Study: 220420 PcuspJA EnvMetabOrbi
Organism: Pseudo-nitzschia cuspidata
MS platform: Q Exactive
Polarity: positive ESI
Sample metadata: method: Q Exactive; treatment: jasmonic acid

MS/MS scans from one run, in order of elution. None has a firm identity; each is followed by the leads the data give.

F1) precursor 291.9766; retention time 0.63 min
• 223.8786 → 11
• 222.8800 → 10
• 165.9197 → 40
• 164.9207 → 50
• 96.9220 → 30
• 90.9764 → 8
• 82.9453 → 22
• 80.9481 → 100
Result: Likely inorganic or metal-containing ion. Estimated probability 0.80.

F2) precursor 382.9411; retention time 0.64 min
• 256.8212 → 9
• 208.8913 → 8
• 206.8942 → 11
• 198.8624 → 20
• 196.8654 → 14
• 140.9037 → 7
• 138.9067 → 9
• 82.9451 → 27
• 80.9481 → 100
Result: Likely inorganic or metal-containing ion. Estimated probability 0.80.

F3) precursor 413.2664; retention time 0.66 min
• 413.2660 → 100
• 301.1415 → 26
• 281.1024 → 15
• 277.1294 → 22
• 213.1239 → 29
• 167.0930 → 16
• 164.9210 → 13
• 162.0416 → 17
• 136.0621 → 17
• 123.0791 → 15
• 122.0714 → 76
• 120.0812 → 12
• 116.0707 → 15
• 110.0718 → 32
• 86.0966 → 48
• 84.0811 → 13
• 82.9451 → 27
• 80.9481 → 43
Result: Fragments with one fitting formula: 167.0930 C7H11N4O+, 162.0416 C6H4N5O+, 136.0621 C5H6N5+, 122.0714 C6H8N3+, 120.0812 C8H10N+, 116.0707 C5H10NO2+, 110.0718 C5H8N3+, 86.0966 C5H12N+, 84.0811 C5H10N+. Commonly read as 136.0621 (protonated adenine), 120.0812 (phenylalanine immonium), 110.0718 (histidine immonium), though other structures fit. No confident formula. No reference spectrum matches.

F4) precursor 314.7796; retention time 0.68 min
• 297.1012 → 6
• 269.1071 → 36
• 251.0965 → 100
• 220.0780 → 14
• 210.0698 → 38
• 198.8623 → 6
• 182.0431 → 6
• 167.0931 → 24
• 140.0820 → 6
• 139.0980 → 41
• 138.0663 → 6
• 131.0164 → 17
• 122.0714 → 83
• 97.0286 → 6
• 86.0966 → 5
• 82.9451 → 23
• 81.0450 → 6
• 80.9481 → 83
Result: Fragments with one fitting formula: 97.0286 C5H5O2+, 86.0966 C5H12N+, 81.0450 C4H5N2+. No confident formula. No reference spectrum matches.

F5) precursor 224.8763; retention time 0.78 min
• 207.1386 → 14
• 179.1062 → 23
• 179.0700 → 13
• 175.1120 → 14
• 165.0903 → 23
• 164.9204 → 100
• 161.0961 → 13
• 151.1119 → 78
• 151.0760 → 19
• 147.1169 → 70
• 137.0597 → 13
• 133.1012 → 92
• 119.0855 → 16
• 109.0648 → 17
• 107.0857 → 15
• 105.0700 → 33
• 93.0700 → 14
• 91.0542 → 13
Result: No confident formula. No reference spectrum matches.

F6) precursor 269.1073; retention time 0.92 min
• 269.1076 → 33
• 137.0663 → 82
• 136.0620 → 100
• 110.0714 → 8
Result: Fragments with one fitting formula: 110.0714 C5H8N3+. No confident formula. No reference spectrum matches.

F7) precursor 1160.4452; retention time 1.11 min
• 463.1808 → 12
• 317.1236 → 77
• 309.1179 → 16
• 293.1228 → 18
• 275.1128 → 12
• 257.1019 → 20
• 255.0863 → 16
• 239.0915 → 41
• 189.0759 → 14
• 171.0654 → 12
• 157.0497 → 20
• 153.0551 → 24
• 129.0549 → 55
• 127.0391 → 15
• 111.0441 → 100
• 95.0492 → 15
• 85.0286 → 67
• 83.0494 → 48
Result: Fragments with one fitting formula: 171.0654 C8H11O4+, 157.0497 C7H9O4+, 153.0551 C8H9O3+, 129.0549 C6H9O3+, 127.0391 C6H7O3+, 111.0441 C6H7O2+, 95.0492 C6H7O+, 85.0286 C4H5O2+, 83.0494 C5H7O+. No confident formula. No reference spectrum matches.

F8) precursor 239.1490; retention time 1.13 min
• 221.0933 → 8
• 194.0671 → 6
• 193.0975 → 15
• 182.0813 → 17
• 179.1066 → 5
• 165.0546 → 18
• 161.0962 → 6
• 151.0971 → 4 C6H15O4+ (*OCCOCCOCCO)
• 136.0758 → 34
• 133.0860 → 43
• 123.0441 → 4 C7H7O2+
• 119.0857 → 4 C9H11+
• 89.0598 → 100 C4H9O2+ (*CCOCCO)
Result: [M+H]+ of C10H22O6, probably pentaethylene glycol, OCCOCCOCCOCCOCCO. Likely class: Organooxygen compounds. Estimated probability 0.73.
Chance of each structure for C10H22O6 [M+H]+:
  pentaethylene glycol, OCCOCCOCCOCCOCCO 0.73
  none of these 0.27
